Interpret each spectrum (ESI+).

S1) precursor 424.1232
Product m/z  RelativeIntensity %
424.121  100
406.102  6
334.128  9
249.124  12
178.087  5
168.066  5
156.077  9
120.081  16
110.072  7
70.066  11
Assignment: Low-mass fragments fit 156.077 C6H10N3O2+, 120.081 C8H10N+, 110.072 C5H8N3+, 70.066 C4H8N+. Often a marker: 120.081 (phenylalanine immonium), 110.072 (histidine immonium), 70.066 (proline immonium); isomers are possible. Formula: undetermined. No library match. tR 6.1 min.

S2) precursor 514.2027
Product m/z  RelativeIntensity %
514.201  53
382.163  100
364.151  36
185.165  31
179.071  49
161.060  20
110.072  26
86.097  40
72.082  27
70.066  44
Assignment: Mass differences fit C5H8O4 to 382.163. Low-mass fragments fit 110.072 C5H8N3+, 86.097 C5H12N+, 72.082 C4H10N+, 70.066 C4H8N+. Often a marker: 110.072 (histidine immonium), 86.097 (leucine or isoleucine immonium), 70.066 (proline immonium); isomers are possible. Tentative formulas, best first: C22H32N3O11+ (89% of fragment height). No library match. tR 6.1 min.

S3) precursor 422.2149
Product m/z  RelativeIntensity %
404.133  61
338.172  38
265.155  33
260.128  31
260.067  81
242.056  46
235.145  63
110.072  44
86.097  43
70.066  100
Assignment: Low-mass fragments fit 110.072 C5H8N3+, 86.097 C5H12N+, 70.066 C4H8N+. Often a marker: 110.072 (histidine immonium), 86.097 (leucine or isoleucine immonium), 70.066 (proline immonium); isomers are possible. Formula: undetermined. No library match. tR 6.1 min.

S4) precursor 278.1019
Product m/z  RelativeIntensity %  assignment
278.102  100  precursor
260.090  15
232.084  8
216.102  10  C13H14NO2+ (CH2O3 lost)
136.076  10  C8H10NO+
116.071  7  C5H10NO2+
111.045  9  C6H7O2+
110.072  8
86.097  15
70.066  23  C4H8N+
Assignment: Ion formula probably C14H16NO5+. (p = 0.81). tR 6.1 min.

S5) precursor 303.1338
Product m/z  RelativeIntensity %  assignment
303.135  100  precursor
245.129  27  C14H17N2O2+ (C2H2O2 lost)
241.134  91  C15H17N2O+ (CH2O3 lost)
186.169  46
185.165  22
159.092  40  C10H11N2+
87.100  24
86.097  55  C5H12N+
73.085  8
72.082  24  C4H10N+
Assignment: Ion formula probably C16H19N2O4+. (p = 0.72). tR 6.1 min.

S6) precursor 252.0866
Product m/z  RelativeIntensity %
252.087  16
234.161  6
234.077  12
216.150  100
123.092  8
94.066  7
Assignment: Ion formula C12H14NO5+; adduct and structure open. Another ion of the same compound would help confirm this. Much of the strong signal is not assigned to this ion. tR 6.1 min.

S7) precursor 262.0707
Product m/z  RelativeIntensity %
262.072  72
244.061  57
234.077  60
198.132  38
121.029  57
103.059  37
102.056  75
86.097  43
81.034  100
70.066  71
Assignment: Ion formula C13H12NO5+; adduct and structure open. tR 6.1 min.

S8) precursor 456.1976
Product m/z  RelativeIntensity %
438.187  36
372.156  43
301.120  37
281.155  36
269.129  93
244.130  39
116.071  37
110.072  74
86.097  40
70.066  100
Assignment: Low-mass fragments fit 116.071 C5H10NO2+, 110.072 C5H8N3+, 86.097 C5H12N+, 70.066 C4H8N+. Often a marker: 110.072 (histidine immonium), 86.097 (leucine or isoleucine immonium), 70.066 (proline immonium); isomers are possible. Formula: undetermined. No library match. tR 6.1 min.

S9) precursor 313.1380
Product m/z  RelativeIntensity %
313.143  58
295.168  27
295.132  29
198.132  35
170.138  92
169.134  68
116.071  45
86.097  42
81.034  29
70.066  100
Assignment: Low-mass fragments fit 169.134 C9H17N2O+, 116.071 C5H10NO2+, 86.097 C5H12N+, 81.034 C5H5O+, 70.066 C4H8N+. Often a marker: 86.097 (leucine or isoleucine immonium), 70.066 (proline immonium); isomers are possible. Formula: undetermined. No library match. tR 6.1 min.

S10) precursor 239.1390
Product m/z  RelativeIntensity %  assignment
239.141  100  precursor
221.130  13  C12H17N2O2+ (H2O lost)
211.145  15  C11H19N2O2+ (CO lost)
194.118  20  C11H16NO2+ (CH3NO lost)
193.134  81  C11H17N2O+ (CH2O2 lost)
193.106  44
150.128  20  C10H16N+ (C2H3NO3 lost)
147.024  13
108.045  15  C6H6NO+
86.097  24  C5H12N+
Assignment: C12H19N2O3+; most likely C12H18N2O3 as [M+H]+. No structure assigned. Likely class: Carboxylic acids and derivatives. (p = 0.83). tR 6.1 min.

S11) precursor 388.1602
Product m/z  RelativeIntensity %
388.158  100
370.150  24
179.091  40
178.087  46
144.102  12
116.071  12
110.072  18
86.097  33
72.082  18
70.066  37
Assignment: Low-mass fragments fit 144.102 C7H14NO2+, 116.071 C5H10NO2+, 110.072 C5H8N3+, 86.097 C5H12N+, 72.082 C4H10N+, 70.066 C4H8N+. Often a marker: 110.072 (histidine immonium), 86.097 (leucine or isoleucine immonium), 70.066 (proline immonium); isomers are possible. Tentative formulas, best first: C14H28N3NaO6P+ (90% of fragment height). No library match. tR 6.1 min.

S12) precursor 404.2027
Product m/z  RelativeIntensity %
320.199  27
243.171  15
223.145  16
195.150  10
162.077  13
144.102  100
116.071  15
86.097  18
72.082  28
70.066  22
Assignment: Tentative formulas, best first: C17H30N3O8+ (89% of fragment height). The first would be C17H29N3O8 as [M+H]+. If C17H30N3O8+: fragment formulas: 243.171 C12H23N2O3+, 223.145 C12H19N2O2+, 195.150 C11H19N2O+, 162.077 C6H12NO4+, 144.102 C7H14NO2+, 116.071 C5H10NO2+, 86.097 C5H12N+, 72.082 C4H10N+, 70.066 C4H8N+. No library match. tR 6.1 min.

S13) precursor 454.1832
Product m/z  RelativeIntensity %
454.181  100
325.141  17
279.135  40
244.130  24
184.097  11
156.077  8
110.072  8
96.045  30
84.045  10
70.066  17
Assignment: Low-mass fragments fit 156.077 C6H10N3O2+, 110.072 C5H8N3+, 96.045 C5H6NO+, 84.045 C4H6NO+, 70.066 C4H8N+. Often a marker: 110.072 (histidine immonium), 84.045 (glutamate or glutamine fragment), 70.066 (proline immonium); isomers are possible. Tentative formulas, best first: C21H24N7O5+ (96% of fragment height). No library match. tR 6.1 min.

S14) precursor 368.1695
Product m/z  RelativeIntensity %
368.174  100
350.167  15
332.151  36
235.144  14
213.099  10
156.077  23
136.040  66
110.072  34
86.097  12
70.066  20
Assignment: Mass differences fit 2 H2O to 332.151. Low-mass fragments fit 156.077 C6H10N3O2+, 110.072 C5H8N3+, 86.097 C5H12N+, 70.066 C4H8N+. Often a marker: 110.072 (histidine immonium), 86.097 (leucine or isoleucine immonium), 70.066 (proline immonium); isomers are possible. Formula: undetermined. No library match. tR 6.1 min.

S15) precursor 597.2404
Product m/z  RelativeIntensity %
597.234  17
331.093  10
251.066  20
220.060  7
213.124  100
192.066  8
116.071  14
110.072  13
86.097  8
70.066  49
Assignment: Low-mass fragments fit 116.071 C5H10NO2+, 110.072 C5H8N3+, 86.097 C5H12N+, 70.066 C4H8N+. Often a marker: 70.066 (proline immonium); isomers are possible. Formula: undetermined. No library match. tR 6.1 min.

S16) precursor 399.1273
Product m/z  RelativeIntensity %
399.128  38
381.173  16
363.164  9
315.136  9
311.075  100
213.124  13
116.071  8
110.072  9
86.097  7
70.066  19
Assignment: Low-mass fragments fit 116.071 C5H10NO2+, 110.072 C5H8N3+, 86.097 C5H12N+, 70.066 C4H8N+. Often a marker: 70.066 (proline immonium); isomers are possible. Formula: undetermined. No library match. tR 6.1 min.

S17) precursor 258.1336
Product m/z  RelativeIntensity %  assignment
258.136  33  precursor
240.125  5  C12H18NO4+ (H2O lost)
230.140  6  C11H20NO4+ (CO lost)
226.120  7
212.129  38  C11H18NO3+ (CH2O2 lost)
212.094  7  C10H14NO4+ (C2H6O lost)
143.058  100
126.092  6  C7H12NO+
86.097  7  C5H12N+
70.066  9  C4H8N+
Assignment: Ion formula probably C12H20NO5+. A better scan would help confirm this. (p = 0.90). tR 6.1 min.

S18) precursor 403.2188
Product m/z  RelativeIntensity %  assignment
239.103  60  C11H15N2O4+
221.093  24  C11H13N2O3+
201.124  24  C9H17N2O3+
193.098  25  C10H13N2O2+
185.166  33  C10H21N2O+
144.102  28  C7H14NO2+
116.071  29  C5H10NO2+
86.097  46  C5H12N+
72.082  100  C4H10N+
70.066  41  C4H8N+
Assignment: Ion formula probably C17H31N4O7+. The call may need more than this one scan. (p = 0.51). tR 6.1 min.

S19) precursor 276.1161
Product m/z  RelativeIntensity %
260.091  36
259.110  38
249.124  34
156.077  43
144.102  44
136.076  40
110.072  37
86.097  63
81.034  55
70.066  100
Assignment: Low-mass fragments fit 136.076 C8H10NO+, 110.072 C5H8N3+, 86.097 C5H12N+, 81.034 C5H5O+, 70.066 C4H8N+. Often a marker: 136.076 (tyrosine immonium), 110.072 (histidine immonium), 86.097 (leucine or isoleucine immonium); isomers are possible. Tentative formulas, best first: C14H18N3OS+ (49% of fragment height). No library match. tR 6.1 min.

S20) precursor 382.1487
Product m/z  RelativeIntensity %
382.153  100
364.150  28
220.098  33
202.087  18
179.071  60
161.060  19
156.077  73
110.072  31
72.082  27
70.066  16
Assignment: Mass differences fit C6H10O5 to 220.098, C6H12O6 to 202.087, C8H13NO5 to 179.071. Low-mass fragments fit 156.077 C6H10N3O2+, 110.072 C5H8N3+, 72.082 C4H10N+, 70.066 C4H8N+. Often a marker: 110.072 (histidine immonium), 70.066 (proline immonium); isomers are possible. Formula: undetermined. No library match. tR 6.2 min.

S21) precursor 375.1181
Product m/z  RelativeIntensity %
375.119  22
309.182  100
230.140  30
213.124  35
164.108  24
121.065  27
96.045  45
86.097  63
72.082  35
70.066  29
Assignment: Low-mass fragments fit 164.108 C10H14NO+, 121.065 C8H9O+, 96.045 C5H6NO+, 86.097 C5H12N+, 72.082 C4H10N+, 70.066 C4H8N+. Often a marker: 86.097 (leucine or isoleucine immonium), 70.066 (proline immonium); isomers are possible. Formula: undetermined. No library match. tR 6.2 min.

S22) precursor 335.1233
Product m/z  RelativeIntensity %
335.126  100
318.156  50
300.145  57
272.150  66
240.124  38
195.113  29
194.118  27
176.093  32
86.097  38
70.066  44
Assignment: Low-mass fragments fit 86.097 C5H12N+, 70.066 C4H8N+. Often a marker: 86.097 (leucine or isoleucine immonium), 70.066 (proline immonium); isomers are possible. Formula: undetermined. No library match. tR 6.2 min.

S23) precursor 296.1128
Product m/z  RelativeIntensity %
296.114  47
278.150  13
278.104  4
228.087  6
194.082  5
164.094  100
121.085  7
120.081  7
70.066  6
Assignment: Ion formula probably C14H18NO6+. Much of the strong signal is not assigned to this ion. tR 6.2 min.

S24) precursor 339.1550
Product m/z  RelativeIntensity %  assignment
339.156  68  precursor
321.147  11  C16H21N2O5+ (H2O lost)
226.120  20
195.113  8  C10H15N2O2+
194.082  18  C10H12NO3+
177.103  8  C10H13N2O+
130.087  100  C6H12NO2+
86.097  10  C5H12N+
84.082  12  C5H10N+
70.066  23  C4H8N+
Assignment: Ion formula C16H23N2O6+; adduct and structure open. A better scan would help confirm this. (p = 0.94). tR 6.2 min.

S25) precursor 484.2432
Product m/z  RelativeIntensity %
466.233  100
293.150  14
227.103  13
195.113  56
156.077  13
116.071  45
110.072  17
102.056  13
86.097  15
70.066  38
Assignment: Low-mass fragments fit 156.077 C6H10N3O2+, 116.071 C5H10NO2+, 110.072 C5H8N3+, 102.056 C4H8NO2+, 86.097 C5H12N+. Often a marker: 110.072 (histidine immonium), 86.097 (leucine or isoleucine immonium); isomers are possible. Formula: undetermined. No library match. tR 6.2 min.

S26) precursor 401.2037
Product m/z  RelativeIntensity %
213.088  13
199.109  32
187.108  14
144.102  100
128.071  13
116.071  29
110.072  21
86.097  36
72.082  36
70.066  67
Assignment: Low-mass fragments fit 144.102 C7H14NO2+, 128.071 C6H10NO2+, 116.071 C5H10NO2+, 110.072 C5H8N3+, 86.097 C5H12N+. Often a marker: 110.072 (histidine immonium), 86.097 (leucine or isoleucine immonium); isomers are possible. Formula: undetermined. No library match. tR 6.2 min.

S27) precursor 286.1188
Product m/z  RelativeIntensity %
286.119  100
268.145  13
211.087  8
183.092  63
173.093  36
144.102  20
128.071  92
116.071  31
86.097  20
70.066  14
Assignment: Tentative formulas, best first: C15H16N3O3+ (89% of fragment height). The first would be C15H15N3O3 as [M+H]+. If C15H16N3O3+: fragments: 211.087 C13H11N2O+, 183.092 C12H11N2+, 128.071 C6H10NO2+, 116.071 C5H10NO2+, 70.066 C4H8N+. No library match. tR 6.2 min.

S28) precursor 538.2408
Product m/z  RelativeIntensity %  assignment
502.222  90  C25H32N3O8+ (2 H2O lost)
454.196  65  C21H30N2O9+•
359.161  98  C19H23N2O5+
341.151  46  C19H21N2O4+
311.141  53  C18H19N2O3+
232.119  70  C10H18NO5+
213.123  44
110.072  41  C5H8N3+
86.097  33  C5H12N+
70.066  100  C4H8N+
Assignment: C25H36N3O10+; most likely C25H35N3O10 as [M+H]+. No structure assigned. A better scan would help confirm this. (p = 0.74). tR 6.2 min.

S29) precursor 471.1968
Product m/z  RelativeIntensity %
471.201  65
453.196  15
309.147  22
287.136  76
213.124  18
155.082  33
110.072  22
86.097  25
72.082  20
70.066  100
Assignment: Mass differences fit C6H10O5 to 309.147. Low-mass fragments fit 155.082 C7H11N2O2+, 110.072 C5H8N3+, 86.097 C5H12N+, 72.082 C4H10N+, 70.066 C4H8N+. Often a marker: 110.072 (histidine immonium), 86.097 (leucine or isoleucine immonium), 70.066 (proline immonium); isomers are possible. Formula: undetermined. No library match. tR 6.2 min.

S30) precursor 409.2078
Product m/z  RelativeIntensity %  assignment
409.207  28  precursor
325.140  100  C15H21N2O6+ (C4H8N2 lost)
321.156  33
311.161  28  C15H23N2O5+ (C4H6N2O lost)
281.151  28  C14H21N2O4+
230.082  24  C13H12NO3+
150.055  21  C8H8NO2+
86.097  34  C5H12N+
81.034  24  C5H5O+
70.066  37  C4H8N+
Assignment: Ion formula probably C19H29N4O6+. (p = 0.55). tR 6.2 min.

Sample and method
Source given for the study: cereal vinegar sediment (food)
Acquired on: Q Exactive HF-X
Preparation in this study: 100 mg sediment extracted with 80% methanol containing 2-chlorophenylalanine, bead grinding, ultrasonication, centrifugation, 0.22 um filtration. Vanquish UHPLC, HSS T3 column, Q Exactive HF-X, positive mode, DDA HCD.
Extract: 80% methanol
Method: positive mode, HSS T3, Q Exactive HF-X
Material: cereal vinegar sediment
Data set: LC-MS raw data for cereal vinegar sediments
Accession: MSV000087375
